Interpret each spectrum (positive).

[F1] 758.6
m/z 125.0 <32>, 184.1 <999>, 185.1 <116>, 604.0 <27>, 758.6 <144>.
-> Tentatively the lipid PC 34:2 (C42H80NO8P, [M+H]+). Estimated probability 0.54. Elutes at 5.8 min.

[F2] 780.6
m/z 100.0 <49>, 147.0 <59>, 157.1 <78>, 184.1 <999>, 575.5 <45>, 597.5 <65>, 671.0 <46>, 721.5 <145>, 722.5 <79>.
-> Best ion formula, uncertain: C42H80NNaO8P+. Class: Glycerophospholipids. Estimated probability 0.62. Elutes at 6.1 min.

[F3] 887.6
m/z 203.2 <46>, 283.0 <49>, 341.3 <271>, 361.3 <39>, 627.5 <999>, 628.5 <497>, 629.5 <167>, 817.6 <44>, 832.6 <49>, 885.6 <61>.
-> Likely formula C47H83O13P ([M+H]+, ion C47H84O13P+). A better scan would help confirm this. Estimated probability 0.79. Elutes at 8.7 min.

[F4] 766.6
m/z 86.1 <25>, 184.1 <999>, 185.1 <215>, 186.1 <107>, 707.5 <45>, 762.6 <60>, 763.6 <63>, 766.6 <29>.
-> Tentatively the lipid SM 38:6;O2 (C43H77N2O6P, [M+NH4]+). Estimated probability 0.67. Elutes at 9.4 min.

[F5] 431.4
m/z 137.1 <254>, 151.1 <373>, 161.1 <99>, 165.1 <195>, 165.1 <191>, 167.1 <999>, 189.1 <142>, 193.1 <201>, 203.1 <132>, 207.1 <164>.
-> Likely formula C28H46O3 ([M+H]+, ion C28H47O3+). Estimated probability 0.71. Elutes at 10.1 min.
Candidates for C28H46O3 [M+H]+, with the chance of each: CC1=C(C)C2=C(CCC(C)(CCCC(C)CCCC(C)CCCC(C)C)O2)C(=O)C1=O: 0.11; CC(=CCC1=C(O)C(C)=C(C)C(=O)C1=O)CCCC(C)CCCC(C)CCCC(C)C: 0.06; Cc1c(O)cc2c(c1C)OC(C)(CCCC(C)CCCC(C)CCCC(C)C)CC2=O: 0.05; Cc1c(O)cc2c(c1C=O)OC(C)(CCCC(C)CCCC(C)CCCC(C)C)CC2: 0.03; none of these: 0.75

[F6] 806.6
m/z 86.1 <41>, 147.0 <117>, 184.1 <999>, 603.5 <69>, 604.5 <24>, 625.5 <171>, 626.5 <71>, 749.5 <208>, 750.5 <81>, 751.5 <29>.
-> Likely formula C46H80NO8P ([M+H]+, ion C46H81NO8P+). Estimated probability 0.89. Elutes at 10.2 min.

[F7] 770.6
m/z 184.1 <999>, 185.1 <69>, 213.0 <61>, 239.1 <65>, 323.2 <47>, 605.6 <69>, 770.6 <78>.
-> Tentatively the lipid SM 38:4;O2 (C43H81N2O6P, [M+NH4]+). Estimated probability 0.55. Elutes at 10.5 min.

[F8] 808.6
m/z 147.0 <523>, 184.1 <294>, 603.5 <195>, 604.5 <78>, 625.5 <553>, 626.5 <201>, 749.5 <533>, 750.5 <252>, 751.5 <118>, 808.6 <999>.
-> The ion is C44H84NNaO8P+. Estimated probability 0.95. Elutes at 10.8 min.

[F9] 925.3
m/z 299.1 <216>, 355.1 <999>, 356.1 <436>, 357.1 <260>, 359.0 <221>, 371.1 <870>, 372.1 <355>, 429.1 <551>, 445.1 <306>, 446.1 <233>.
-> Likely siloxane background ion. Estimated probability 0.95. Elutes at 10.9 min.

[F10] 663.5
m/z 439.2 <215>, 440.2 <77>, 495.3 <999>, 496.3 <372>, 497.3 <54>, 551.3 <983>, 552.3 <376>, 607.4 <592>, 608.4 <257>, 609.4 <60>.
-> [M+H]+ of C42H63O4P, probably Tris(2,4-di-tert-butylphenyl)phosphate, CC(C)(C)c1ccc(OP(=O)(Oc2ccc(C(C)(C)C)cc2C(C)(C)C)Oc2ccc(C(C)(C)C)cc2C(C)(C)C)c(C(C)(C)C)c1. Estimated probability 0.83. Elutes at 11.3 min.
Candidates for C42H63O4P [M+H]+, with the chance of each: Tris(2,4-di-tert-butylphenyl)phosphate, CC(C)(C)c1ccc(OP(=O)(Oc2ccc(C(C)(C)C)cc2C(C)(C)C)Oc2ccc(C(C)(C)C)cc2C(C)(C)C)c(C(C)(C)C)c1: 0.83; none of these: 0.17

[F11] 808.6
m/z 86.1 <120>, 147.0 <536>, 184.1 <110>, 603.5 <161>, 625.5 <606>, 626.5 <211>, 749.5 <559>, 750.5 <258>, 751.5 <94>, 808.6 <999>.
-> Likely formula C44H84NO8P ([M+Na]+, ion C44H84NNaO8P+). Estimated probability 0.70. Elutes at 11.4 min.

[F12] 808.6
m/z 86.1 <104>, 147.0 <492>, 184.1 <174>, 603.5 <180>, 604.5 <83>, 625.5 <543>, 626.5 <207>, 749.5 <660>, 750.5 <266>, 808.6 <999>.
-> Likely formula C44H84NO8P ([M+Na]+, ion C44H84NNaO8P+). Estimated probability 0.70. Elutes at 12.1 min.

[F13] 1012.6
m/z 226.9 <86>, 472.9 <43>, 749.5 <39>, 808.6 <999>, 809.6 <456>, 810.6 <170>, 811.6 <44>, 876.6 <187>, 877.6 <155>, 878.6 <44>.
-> Best ion formula, uncertain: C53H84NNaO14P+. Estimated probability 0.64. Elutes at 12.2 min.
Candidates for C53H84NO14P [M+Na]+, with the chance of each: Ridaforolimus, COC1CC2CCC(C)C(O)(O2)C(=O)C(=O)N2CCCCC2C(=O)OC(C(C)CC2CCC(OP(C)(C)=O)C(OC)C2)CC(=O)C(C)C=C(C)C(O)C(OC)C(=O)C(C)CC(C)C=CC=CC=C1C: 0.41; none of these: 0.59

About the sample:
MS platform: maXis
Study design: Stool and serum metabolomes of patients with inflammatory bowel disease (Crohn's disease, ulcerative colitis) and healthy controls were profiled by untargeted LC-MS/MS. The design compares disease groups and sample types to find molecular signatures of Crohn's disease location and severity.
Run type: blank
Title: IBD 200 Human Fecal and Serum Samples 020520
